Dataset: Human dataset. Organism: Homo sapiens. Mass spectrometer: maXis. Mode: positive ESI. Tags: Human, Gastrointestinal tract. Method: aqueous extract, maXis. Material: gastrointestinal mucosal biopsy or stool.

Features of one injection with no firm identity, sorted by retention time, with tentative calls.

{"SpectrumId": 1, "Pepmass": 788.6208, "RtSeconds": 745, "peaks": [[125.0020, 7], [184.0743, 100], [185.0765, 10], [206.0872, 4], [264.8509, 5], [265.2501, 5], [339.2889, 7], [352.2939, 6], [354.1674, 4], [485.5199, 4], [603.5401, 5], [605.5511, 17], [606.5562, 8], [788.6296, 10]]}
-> Ion C44H87NO8P+, likely [M+H]+ of C44H86NO8P; structure open. Likely class: Glycerophospholipids. This scan alone may not settle the call. Confidence 0.74.
Peak formulas, by exact mass: 605.5511 C39H73O4+ (C5H14NO4P lost); 352.2939 C18H43NO3P+; 339.2889 C21H39O3+; 265.2501 C18H33O+

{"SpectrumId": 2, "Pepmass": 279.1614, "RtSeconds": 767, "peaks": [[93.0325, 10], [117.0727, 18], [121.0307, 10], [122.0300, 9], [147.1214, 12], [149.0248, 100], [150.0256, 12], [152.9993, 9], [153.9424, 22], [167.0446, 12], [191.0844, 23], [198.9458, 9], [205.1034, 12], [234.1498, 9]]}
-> Ranked ion formulas (unconfirmed): C13H27O4S+ 0.17.

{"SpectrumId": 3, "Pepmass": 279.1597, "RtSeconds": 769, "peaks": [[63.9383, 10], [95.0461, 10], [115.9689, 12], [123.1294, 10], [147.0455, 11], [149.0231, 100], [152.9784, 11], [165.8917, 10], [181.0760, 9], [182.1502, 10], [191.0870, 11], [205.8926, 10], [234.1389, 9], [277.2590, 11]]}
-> Best ion formula, uncertain: C16H23O4+. Likely class: Benzene and substituted derivatives. This scan alone may not settle the call. Confidence 0.83.
Peak formulas, by exact mass: 149.0231 C8H5O3+ (C8H18O lost)

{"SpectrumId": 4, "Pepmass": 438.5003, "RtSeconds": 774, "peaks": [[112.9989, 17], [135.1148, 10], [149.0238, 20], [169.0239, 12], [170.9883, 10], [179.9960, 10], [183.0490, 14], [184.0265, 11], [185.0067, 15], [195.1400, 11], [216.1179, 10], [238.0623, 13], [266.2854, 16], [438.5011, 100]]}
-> Best ion formula, uncertain: C30H64N+. This scan alone may not settle the call. Much of the strong signal is not assigned to this ion.

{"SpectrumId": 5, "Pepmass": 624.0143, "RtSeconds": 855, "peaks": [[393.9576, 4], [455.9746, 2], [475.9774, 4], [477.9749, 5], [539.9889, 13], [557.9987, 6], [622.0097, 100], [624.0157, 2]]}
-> Likely inorganic or metal-containing ion. Confidence 0.80.

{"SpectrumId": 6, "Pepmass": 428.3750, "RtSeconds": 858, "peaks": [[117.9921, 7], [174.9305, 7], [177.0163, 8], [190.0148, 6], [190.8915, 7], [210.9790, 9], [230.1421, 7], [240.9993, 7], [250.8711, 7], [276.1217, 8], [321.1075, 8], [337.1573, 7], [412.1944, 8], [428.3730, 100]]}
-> Best ion formula, uncertain: C25H50NO4+. This scan alone may not settle the call.

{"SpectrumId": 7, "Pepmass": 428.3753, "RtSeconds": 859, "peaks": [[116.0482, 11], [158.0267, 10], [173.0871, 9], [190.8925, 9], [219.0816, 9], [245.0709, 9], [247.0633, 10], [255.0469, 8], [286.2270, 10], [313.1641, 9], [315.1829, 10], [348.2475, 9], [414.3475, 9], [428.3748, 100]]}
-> Best ion formula, uncertain: C25H50NO4+. This scan alone may not settle the call.

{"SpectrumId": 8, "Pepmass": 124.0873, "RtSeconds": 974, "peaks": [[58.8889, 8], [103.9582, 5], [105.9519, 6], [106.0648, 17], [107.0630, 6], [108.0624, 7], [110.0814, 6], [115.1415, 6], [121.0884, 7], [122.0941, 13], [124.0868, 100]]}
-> The ion is C6H10N3+. This scan alone may not settle the call.

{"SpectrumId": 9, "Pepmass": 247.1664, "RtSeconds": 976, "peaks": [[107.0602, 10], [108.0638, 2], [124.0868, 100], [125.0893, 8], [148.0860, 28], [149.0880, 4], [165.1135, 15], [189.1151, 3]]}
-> Best ion formula, uncertain: C12H19N6+. Confidence 0.74.
Peak formulas, by exact mass: 165.1135 C8H13N4+ (C4H6N2 lost); 148.0860 C8H10N3+ (C4H9N3 lost); 124.0868 C6H10N3+ (C6H9N3 lost); 107.0602 C6H7N2+ (C6H12N4 lost)

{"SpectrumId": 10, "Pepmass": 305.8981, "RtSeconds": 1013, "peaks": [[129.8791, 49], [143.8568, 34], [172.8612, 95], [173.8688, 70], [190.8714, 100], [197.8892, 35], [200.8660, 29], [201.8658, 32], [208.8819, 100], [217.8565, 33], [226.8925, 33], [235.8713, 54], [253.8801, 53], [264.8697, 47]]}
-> Likely inorganic or metal-containing ion. Confidence 0.80.

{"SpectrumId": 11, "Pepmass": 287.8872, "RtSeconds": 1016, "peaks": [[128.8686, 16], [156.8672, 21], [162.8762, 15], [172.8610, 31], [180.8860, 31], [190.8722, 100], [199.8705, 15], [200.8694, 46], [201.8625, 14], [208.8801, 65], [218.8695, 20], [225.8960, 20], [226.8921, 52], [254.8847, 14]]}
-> Likely inorganic or metal-containing ion. This scan alone may not settle the call. Confidence 0.78.
